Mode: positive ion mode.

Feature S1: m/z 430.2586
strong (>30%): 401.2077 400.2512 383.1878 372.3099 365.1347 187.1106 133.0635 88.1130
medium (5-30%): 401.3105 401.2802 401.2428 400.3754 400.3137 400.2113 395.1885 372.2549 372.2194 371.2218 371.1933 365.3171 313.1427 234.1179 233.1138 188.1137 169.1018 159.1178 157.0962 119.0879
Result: Fragments with one fitting formula: 169.1018 C13H13+, 159.1178 C12H15+, 88.1130 C5H14N+. Eluted at 1.0 min.

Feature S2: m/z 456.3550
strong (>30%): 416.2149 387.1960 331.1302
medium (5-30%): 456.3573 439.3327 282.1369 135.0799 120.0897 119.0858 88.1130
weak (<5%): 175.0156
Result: Fragments with one fitting formula: 119.0858 C9H11+, 88.1130 C5H14N+. Eluted at 0.8 min.

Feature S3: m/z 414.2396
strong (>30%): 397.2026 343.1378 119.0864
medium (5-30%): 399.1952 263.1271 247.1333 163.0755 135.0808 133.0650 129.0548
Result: Fragments with one fitting formula: 135.0808 C9H11O+, 129.0548 C6H9O3+, 119.0864 C9H11+. Eluted at 0.9 min.

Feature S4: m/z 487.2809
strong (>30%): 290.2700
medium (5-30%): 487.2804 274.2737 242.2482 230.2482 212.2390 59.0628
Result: Formula candidates: C27H39N2O6+ (score 0.48, explains 73%). Eluted at 0.8 min.

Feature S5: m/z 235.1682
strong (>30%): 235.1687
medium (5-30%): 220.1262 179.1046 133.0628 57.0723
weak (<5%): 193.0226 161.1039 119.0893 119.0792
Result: Ion formula C15H23O2+; adduct and structure open. A better scan would help confirm this. Eluted at 1.1 min.

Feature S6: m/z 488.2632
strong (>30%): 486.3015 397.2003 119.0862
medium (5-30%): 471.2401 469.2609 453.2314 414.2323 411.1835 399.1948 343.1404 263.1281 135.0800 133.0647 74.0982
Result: Losses from the precursor: C3H9NO2 to 397.2003. Fragments with one fitting formula: 119.0862 C9H11+. Eluted at 0.9 min.

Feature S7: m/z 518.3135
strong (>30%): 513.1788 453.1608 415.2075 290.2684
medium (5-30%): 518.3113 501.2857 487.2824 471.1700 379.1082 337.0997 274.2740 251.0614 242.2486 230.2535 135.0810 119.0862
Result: Losses from the precursor: NH3 to 501.2857. Fragments with one fitting formula: 135.0810 C9H11O+, 119.0862 C9H11+. Eluted at 0.8 min.

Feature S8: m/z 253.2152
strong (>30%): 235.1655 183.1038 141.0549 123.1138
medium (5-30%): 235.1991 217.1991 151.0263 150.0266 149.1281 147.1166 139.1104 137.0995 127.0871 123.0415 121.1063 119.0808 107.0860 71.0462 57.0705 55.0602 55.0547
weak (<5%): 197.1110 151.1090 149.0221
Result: Fragments with one fitting formula: 107.0860 C8H11+, 57.0705 C4H9+, 55.0547 C4H7+. Eluted at 0.8 min.

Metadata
Organism: Mus musculus
Run details: material: retinal tissue; genotype: Abca1/Abcg1 double knockout, rod specific; time: 1 year old
Study: Metabolomics Workbench ST000682 - GNPS - Retinal tissue knockout to study efflux of cholesterol (AGCA1/G1 double KO - TY and LysM cre) - part II
Keywords: Metabolomics Workbench, ST000682, MS analysis
